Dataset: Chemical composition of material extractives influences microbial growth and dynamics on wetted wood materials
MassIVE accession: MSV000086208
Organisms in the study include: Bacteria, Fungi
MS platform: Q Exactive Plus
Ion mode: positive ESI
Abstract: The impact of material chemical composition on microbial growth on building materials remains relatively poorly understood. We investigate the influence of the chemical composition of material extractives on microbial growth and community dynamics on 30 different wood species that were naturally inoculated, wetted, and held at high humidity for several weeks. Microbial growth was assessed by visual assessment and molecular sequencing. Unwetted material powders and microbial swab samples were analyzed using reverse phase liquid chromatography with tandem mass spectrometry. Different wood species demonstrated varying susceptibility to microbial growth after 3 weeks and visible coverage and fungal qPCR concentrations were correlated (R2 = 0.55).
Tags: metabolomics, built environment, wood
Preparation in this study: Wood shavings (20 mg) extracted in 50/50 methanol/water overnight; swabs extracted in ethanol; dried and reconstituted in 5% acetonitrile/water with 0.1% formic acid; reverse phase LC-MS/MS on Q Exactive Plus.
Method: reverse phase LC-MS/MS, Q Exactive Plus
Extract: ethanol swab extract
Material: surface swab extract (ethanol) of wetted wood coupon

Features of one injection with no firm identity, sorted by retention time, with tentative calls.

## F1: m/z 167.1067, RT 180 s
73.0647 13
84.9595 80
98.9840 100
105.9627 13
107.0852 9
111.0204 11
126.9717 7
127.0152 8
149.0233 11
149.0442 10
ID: Small ions: 107.0852 C8H11+.

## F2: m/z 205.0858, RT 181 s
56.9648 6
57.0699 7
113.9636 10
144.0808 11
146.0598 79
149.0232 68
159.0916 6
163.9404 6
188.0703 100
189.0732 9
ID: Small ions: 144.0808 C10H10N+, 57.0699 C4H9+.

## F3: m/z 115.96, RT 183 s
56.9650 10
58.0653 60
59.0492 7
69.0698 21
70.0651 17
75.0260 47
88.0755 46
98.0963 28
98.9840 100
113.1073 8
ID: No annotation.
